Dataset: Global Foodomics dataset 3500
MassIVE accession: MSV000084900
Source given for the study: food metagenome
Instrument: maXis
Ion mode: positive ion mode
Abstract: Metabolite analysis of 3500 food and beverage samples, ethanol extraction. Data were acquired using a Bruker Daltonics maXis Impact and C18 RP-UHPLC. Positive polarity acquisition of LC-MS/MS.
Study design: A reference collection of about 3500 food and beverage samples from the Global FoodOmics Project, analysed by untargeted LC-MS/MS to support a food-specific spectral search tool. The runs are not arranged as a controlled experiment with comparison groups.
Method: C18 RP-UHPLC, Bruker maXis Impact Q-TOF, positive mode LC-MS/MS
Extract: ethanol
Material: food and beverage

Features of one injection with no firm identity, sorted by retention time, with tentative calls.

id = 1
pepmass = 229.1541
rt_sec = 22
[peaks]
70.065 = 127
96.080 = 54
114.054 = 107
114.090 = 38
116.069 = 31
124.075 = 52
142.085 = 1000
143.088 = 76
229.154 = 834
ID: Tentatively Tmap, CC(C(=O)N1CCCC1C(=O)[O-])[N+](C)(C)C (C11H21N2O3, [M]+). (p = 0.69).
Candidates, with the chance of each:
  Tmap, CC(C(=O)N1CCCC1C(=O)[O-])[N+](C)(C)C as [M]+, p=0.69
  C[N+](C)(C)CCC(=O)N1CCCC1C(=O)O as [M]+ (in silico), p=0.03
  none of these, p=0.28
Peaks:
  70.065 = C4H8N+
  96.080 = C6H10N+
  114.054 = C5H8NO2+
  124.075 = C7H10NO+
  142.085 = C7H12NO2+ (loss of C4H9NO)
  229.154 = precursor

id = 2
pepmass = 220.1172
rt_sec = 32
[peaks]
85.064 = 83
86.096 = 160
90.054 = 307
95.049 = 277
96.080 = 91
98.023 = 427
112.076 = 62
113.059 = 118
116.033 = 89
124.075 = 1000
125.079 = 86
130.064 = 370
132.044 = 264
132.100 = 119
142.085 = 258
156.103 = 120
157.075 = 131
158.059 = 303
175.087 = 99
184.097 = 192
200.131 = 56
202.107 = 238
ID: Likely pantothenic acid, CC(C)(CO)C(O)C(=O)NCCC(=O)O (C9H17NO5, [M+H]+). Likely class: Organooxygen compounds. (p = 0.81).
Candidates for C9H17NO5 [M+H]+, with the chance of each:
  pantothenic acid, CC(C)(CO)C(O)C(=O)NCCC(=O)O, p=0.81
  3-[(3,5-dihydroxy-3-methylpentanoyl)amino]propanoic acid, CC(O)(CCO)CC(=O)NCCC(=O)O, p=0.03
  none of these, p=0.16
Peaks:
  85.064 = C5H9O+
  86.096 = C5H12N+
  90.054 = C3H8NO2+
  95.049 = C6H7O+
  96.080 = C6H10N+
  98.023 = C4H4NO2+
  112.076 = C6H10NO+
  113.059 = C6H9O2+
  116.033 = C4H6NO3+ (piece *C(=O)NCCC(=O)O)
  124.075 = C7H10NO+ (loss of C2H8O4)
  130.064 = C9H8N+ (loss of H10O5)
  132.044 = C8H6NO+ (loss of CH12O4)
  132.100 = C6H14NO2+ (loss of C3H4O3)
  142.085 = C7H12NO2+ (loss of C2H6O3)
  156.103 = C8H14NO2+ (loss of CH2O2 + H2O)
  184.097 = C9H14NO3+ (loss of 2 H2O)
  202.107 = C9H16NO4+ (loss of H2O)

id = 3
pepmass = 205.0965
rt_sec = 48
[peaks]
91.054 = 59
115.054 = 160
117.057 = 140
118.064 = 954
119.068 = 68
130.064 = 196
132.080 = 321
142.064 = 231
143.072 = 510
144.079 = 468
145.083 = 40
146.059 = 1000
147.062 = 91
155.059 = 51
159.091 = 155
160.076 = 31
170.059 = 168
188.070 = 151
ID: Likely Tryptophan, NC(Cc1c[nH]c2ccccc12)C(=O)O (C11H12N2O2, [M+H]+). (p = 0.72).
Candidates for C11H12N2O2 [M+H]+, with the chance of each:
  Tryptophan, NC(Cc1c[nH]c2ccccc12)C(=O)O, p=0.72
  none of these, p=0.28
Peaks:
  91.054 = C7H7+
  115.054 = C9H7+ (loss of C2H6N2O2)
  118.064 = C8H8N+ (piece *c1c[nH]c2ccccc12)
  130.064 = C9H8N+ indolylmethyl (quinolinium)
  132.080 = C9H10N+ (piece *Cc1c[nH]c2ccccc12)
  142.064 = C10H8N+ (loss of CH5NO2)
  144.079 = C10H10N+ (loss of CH3NO2)
  146.059 = C9H8NO+ (loss of C2H5NO)
  155.059 = C10H7N2+ (loss of CH6O2)
  159.091 = C10H11N2+ tryptophan immonium
  170.059 = C11H8NO+ (loss of H2O + NH3)
  188.070 = C11H10NO2+ (loss of NH3)

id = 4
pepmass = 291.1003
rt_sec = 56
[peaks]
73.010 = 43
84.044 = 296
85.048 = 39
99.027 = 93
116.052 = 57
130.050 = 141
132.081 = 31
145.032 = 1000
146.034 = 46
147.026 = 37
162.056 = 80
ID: Tentatively CC=CSCC(NC(=O)CCC(N)C(=O)O)C(=O)O (C11H18N2O5S, [M+H]+). (p = 0.64).
Candidates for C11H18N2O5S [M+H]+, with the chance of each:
  CC=CSCC(NC(=O)CCC(N)C(=O)O)C(=O)O, p=0.64
  none of these, p=0.36
Peaks:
  73.010 = C3H5S+
  84.044 = C4H6NO+
  99.027 = C5H7S+
  116.052 = C5H10NS+
  130.050 = C5H8NO3+
  145.032 = C6H9O2S+

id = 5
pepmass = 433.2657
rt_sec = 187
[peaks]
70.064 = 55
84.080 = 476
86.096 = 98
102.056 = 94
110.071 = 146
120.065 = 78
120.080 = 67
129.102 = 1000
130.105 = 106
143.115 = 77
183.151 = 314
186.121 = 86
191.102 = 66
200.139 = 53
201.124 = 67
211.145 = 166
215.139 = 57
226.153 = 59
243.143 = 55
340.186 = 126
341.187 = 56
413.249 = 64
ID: C19H37N4O7+; most likely C19H36N4O7 as [M+H]+. No structure assigned. A better scan would help confirm this. (p = 0.84).
Peaks:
  70.064 = C4H8N+
  84.080 = C5H10N+
  86.096 = C5H12N+
  102.056 = C4H8NO2+
  110.071 = C5H8N3+
  120.065 = C4H10NO3+
  120.080 = C8H10N+
  129.102 = C6H13N2O+
  183.151 = C10H19N2O+
  191.102 = C7H15N2O4+
  200.139 = C9H18N3O2+
  201.124 = C9H17N2O3+
  211.145 = C11H19N2O2+
  215.139 = C10H19N2O3+
  226.153 = C11H20N3O2+
  243.143 = C10H19N4O3+
  340.186 = C16H26N3O5+ (loss of C3H11NO2)

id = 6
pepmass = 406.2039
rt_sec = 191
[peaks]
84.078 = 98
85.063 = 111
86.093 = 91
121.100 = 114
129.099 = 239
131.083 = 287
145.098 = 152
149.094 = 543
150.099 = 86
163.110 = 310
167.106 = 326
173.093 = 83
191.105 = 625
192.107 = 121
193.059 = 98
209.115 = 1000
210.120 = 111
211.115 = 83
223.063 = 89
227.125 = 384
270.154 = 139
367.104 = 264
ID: [M+NH4]+ of C18H28O9; a weak lead is 12:4+3O fatty acyl hexoside, O=C(O)CC1CCC(=O)C1CC=CCCOC1OC(CO)C(O)C(O)C1O or something close to it. (p = 0.70).
Candidates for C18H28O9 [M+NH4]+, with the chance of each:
  12:4+3O fatty acyl hexoside, O=C(O)CC1CCC(=O)C1CC=CCCOC1OC(CO)C(O)C(O)C1O, p=0.11
  CC=CC(CC1C(=O)CCC1CC(=O)O)OC1OC(CO)C(O)C(O)C1O, p=0.06
  beta-Glucopyranosyl-11-hydroxyjasmonic acid, CC(C=CCC1C(=O)CCC1CC(=O)O)OC1OC(CO)C(O)C(O)C1O, p=0.04
  O=C(O)CC1CCC(=O)C1CC=CCCOC1C(CO)OC(O)C(O)C1O, p=0.03
  none of these, p=0.76
Peaks:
  85.063 = C5H9O+
  121.100 = C9H13+
  149.094 = C10H13O+
  163.110 = C11H15O+
  167.106 = C10H15O2+
  191.105 = C12H15O2+
  209.115 = C12H17O3+
  211.115 = C8H19O6+
  227.125 = C12H19O4+
  270.154 = C10H24NO7+

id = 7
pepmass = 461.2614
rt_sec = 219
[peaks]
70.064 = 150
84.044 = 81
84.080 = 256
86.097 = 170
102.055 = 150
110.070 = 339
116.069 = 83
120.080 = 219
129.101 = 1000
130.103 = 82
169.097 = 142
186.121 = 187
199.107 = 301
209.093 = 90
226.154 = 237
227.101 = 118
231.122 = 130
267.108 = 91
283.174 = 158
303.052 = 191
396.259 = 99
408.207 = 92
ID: Tentative composition C20H37N4O8+. A better scan would help confirm this. (p = 0.65).
Peaks:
  70.064 = C4H8N+
  84.044 = C4H6NO+
  84.080 = C5H10N+
  86.097 = C5H12N+
  102.055 = C4H8NO2+
  110.070 = C5H8N3+
  120.080 = C8H10N+
  129.101 = C6H13N2O+
  169.097 = C8H13N2O2+
  186.121 = C8H16N3O2+
  199.107 = C9H15N2O3+
  209.093 = C10H13N2O3+
  226.154 = C11H20N3O2+
  267.108 = C10H19O8+

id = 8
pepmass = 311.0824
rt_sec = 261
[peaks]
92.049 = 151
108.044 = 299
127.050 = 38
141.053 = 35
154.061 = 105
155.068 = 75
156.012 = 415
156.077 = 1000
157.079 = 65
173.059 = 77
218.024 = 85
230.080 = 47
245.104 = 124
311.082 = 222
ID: Likely Sulfadimethoxine, COc1cc(NS(=O)(=O)c2ccc(N)cc2)nc(OC)n1 (C12H14N4O4S, [M+H]+). A better scan would help confirm this. (p = 0.70).
Candidates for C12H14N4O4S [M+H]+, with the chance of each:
  Sulfadimethoxine, COc1cc(NS(=O)(=O)c2ccc(N)cc2)nc(OC)n1, p=0.70
  Sulfadoxine, COc1ncnc(NS(=O)(=O)c2ccc(N)cc2)c1OC, p=0.07
  sulphamoprine, COc1cc(OC)nc(NS(=O)(=O)c2ccc(N)cc2)n1, p=0.05
  none of these, p=0.18
Peaks:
  92.049 = C6H6N+ (piece *c1ccc(N)cc1)
  108.044 = C6H6NO+
  154.061 = C6H8N3O2+ (piece *Nc1cc(OC)nc(OC)n1)
  156.012 = C6H6NO2S+ (piece *S(=O)(=O)c1ccc(N)cc1)
  156.077 = C6H10N3O2+ (piece *Nc1cc(OC)nc(OC)n1)
  218.024 = C6H8N3O4S+ (piece *S(=O)(=O)Nc1cc(OC)nc(OC)n1)
  245.104 = C12H13N4O2+ (loss of H2O2S)
  311.082 = precursor

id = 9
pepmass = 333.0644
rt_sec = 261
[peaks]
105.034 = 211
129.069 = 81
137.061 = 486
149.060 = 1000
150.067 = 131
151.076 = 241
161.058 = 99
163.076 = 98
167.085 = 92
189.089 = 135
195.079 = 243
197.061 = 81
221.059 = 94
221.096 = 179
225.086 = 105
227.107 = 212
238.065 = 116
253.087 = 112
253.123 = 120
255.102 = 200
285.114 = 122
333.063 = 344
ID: Probably not a sample metabolite as such: calcium adduct ion, CaC13H18O6Na+. (p = 0.64)

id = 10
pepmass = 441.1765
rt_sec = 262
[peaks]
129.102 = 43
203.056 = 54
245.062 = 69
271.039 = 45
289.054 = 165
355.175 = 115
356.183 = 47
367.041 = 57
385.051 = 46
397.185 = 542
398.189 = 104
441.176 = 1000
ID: C19H30NaO10+; most likely C19H30O10 as [M+Na]+. No structure assigned. (p = 0.89).
Peaks:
  203.056 = C8H11O6+
  245.062 = C8H14NaO7+
  271.039 = C9H12NaO8+
  397.185 = C18H30NaO8+ (loss of CO2)
  441.176 = precursor

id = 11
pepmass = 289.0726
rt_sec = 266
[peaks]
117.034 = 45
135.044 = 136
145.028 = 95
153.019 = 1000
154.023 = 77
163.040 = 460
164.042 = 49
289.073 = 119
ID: [M+H]+ of C15H12O6; probably Eriodictyol, O=C1CC(c2ccc(O)c(O)c2)Oc2cc(O)cc(O)c21 or a near isomer. (p = 0.88).
Candidates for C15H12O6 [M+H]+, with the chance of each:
  Eriodictyol, O=C1CC(c2ccc(O)c(O)c2)Oc2cc(O)cc(O)c21, p=0.46
  2',3,4,4',6'-pentahydroxychalcone, O=C(C=Cc1ccc(O)c(O)c1)c1c(O)cc(O)cc1O, p=0.22
  none of these, p=0.32
Peaks:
  117.034 = C8H5O+
  135.044 = C8H7O2+
  145.028 = C9H5O2+
  153.019 = C7H5O4+
  163.040 = C9H7O3+
  289.073 = precursor

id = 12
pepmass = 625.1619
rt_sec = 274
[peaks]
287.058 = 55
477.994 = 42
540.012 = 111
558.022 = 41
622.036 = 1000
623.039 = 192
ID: The ion is C31H29O14+. A better scan would help confirm this. Some main peaks are unassigned, so the spectrum may be mixed.

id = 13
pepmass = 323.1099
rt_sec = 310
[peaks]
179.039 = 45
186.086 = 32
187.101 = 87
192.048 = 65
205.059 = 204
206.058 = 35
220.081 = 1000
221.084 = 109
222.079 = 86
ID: C15H19N2O4S+; most likely C15H18N2O4S as [M+H]+. No structure assigned. (p = 0.75).
Peaks:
  192.048 = C10H10NOS+
  205.059 = C10H9N2O3+
  220.081 = C12H14NOS+

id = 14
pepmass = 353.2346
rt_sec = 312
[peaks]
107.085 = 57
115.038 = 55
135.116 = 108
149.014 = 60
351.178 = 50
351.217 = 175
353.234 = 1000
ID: Tentative composition C18H34NaO5+. A better scan would help confirm this.

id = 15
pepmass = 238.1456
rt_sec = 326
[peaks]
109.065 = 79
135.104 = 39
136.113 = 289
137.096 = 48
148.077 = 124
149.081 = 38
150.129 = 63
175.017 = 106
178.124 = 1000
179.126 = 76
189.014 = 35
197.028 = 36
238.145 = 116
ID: C13H20NO3+; most likely C13H19NO3 as [M+H]+. No structure assigned. (p = 0.85).
Peaks:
  109.065 = C7H9O+
  136.113 = C9H14N+
  137.096 = C9H13O+
  148.077 = C9H10NO+ (loss of C4H10O2)
  150.129 = C10H16N+ (loss of C3H4O3)
  178.124 = C11H16NO+ (loss of C2H4O2)
  238.145 = precursor

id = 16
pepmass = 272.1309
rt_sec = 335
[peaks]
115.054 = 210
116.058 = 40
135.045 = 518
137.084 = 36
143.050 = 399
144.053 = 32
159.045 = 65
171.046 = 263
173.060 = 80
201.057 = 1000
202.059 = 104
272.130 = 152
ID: The ion is C16H18NO3+. Likely class: Benzodioxoles. A better scan would help confirm this. (p = 0.97).
Peaks:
  115.054 = C9H7+
  135.045 = C8H7O2+
  143.050 = C10H7O+
  159.045 = C10H7O2+
  171.046 = C11H7O2+
  173.060 = C11H9O2+ (loss of C5H9NO)
  272.130 = precursor

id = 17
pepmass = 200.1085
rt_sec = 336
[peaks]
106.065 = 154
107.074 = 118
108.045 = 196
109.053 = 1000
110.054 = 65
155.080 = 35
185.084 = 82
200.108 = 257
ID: [M+H]+ of C13H13NO; a weak lead is 3-(4-methylanilino)phenol, Cc1ccc(Nc2cccc(O)c2)cc1 or something close to it. (p = 0.51).
Peaks:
  106.065 = C7H8N+ (loss of C6H6O)
  108.045 = C6H6NO+ (loss of C7H8)
  200.108 = precursor

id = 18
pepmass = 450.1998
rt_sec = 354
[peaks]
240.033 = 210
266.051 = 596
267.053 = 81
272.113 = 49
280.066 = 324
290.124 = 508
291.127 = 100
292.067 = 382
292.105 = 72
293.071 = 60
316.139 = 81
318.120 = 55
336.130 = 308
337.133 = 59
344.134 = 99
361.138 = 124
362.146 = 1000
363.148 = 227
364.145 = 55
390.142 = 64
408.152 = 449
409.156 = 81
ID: Tentative composition C23H32NO6S+. (p = 0.75).
Peaks:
  240.033 = C10H10NO4S+
  266.051 = C12H12NO4S+
  280.066 = C13H14NO4S+
  290.124 = C16H20NO2S+
  316.139 = C18H22NO2S+
  344.134 = C19H22NO3S+
  362.146 = C19H24NO4S+ (loss of C4H8O2)

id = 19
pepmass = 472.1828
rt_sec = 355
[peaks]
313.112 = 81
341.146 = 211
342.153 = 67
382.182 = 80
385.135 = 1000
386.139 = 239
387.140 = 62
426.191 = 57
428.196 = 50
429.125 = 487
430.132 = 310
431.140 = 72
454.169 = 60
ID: Tentative composition C23H31NNaO6S+. Another ion of the same compound would help confirm this. (p = 0.68).
Peaks:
  313.112 = C15H21O5S+
  426.191 = C22H29NNaO6+ (loss of CH2S)
  430.132 = C20H25NNaO6S+ (loss of C3H6)
  454.169 = C23H29NNaO5S+ (loss of H2O)

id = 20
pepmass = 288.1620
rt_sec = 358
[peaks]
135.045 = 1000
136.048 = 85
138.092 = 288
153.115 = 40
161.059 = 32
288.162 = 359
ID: Tentative composition C17H22NO3+. A better scan would help confirm this. (p = 0.71).
Peaks:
  135.045 = C8H7O2+
  138.092 = C8H12NO+
  288.162 = precursor

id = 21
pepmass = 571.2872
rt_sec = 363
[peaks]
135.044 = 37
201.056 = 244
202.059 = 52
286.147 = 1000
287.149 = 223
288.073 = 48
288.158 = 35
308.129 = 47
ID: Tentative composition C34H39N2O6+. A better scan would help confirm this. (p = 0.86).
Peaks:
  308.129 = C19H18NO3+

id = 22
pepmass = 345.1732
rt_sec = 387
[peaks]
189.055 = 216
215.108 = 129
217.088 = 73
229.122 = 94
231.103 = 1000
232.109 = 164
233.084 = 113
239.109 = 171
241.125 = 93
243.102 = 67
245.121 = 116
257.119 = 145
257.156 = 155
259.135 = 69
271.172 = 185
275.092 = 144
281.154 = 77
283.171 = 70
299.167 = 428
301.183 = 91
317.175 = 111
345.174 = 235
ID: Tentatively Galdosol, CC(C)c1cc2c(c(O)c1O)C13CCCC(C)(C)C1C(OC3=O)C2=O (C20H24O5, [M+H]+). Likely class: Prenol lipids. (p = 0.62).
Candidates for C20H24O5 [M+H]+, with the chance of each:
  Galdosol, CC(C)c1cc2c(c(O)c1O)C13CCCC(C)(C)C1C(OC3=O)C2=O, p=0.62
  CC(C)c1cc2c(c(O)c1O)C13CCCC(C)(C)C1C(=O)C2OC3=O, p=0.11
  rosmadial, CC(C)c1cc(C=O)c2c(c1O)OC(=O)C21CCCC(C)(C)C1C=O, p=0.09
  none of these, p=0.18
Peaks:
  189.055 = C11H9O3+
  215.108 = C14H15O2+
  217.088 = C13H13O3+
  229.122 = C15H17O2+
  231.103 = C14H15O3+
  239.109 = C16H15O2+
  241.125 = C16H17O2+
  243.102 = C15H15O3+
  257.119 = C16H17O3+ (loss of C4H8O2)
  257.156 = C17H21O2+ (loss of C3H4O3)
  259.135 = C16H19O3+ (loss of C4H6O2)
  275.092 = C15H15O5+ (loss of C5H10)
  281.154 = C19H21O2+ (loss of CH2O2 + H2O)
  283.171 = C19H23O2+ (loss of CH2O3)
  299.167 = C19H23O3+ (loss of CH2O2)
  317.175 = C19H25O4+ (loss of CO)
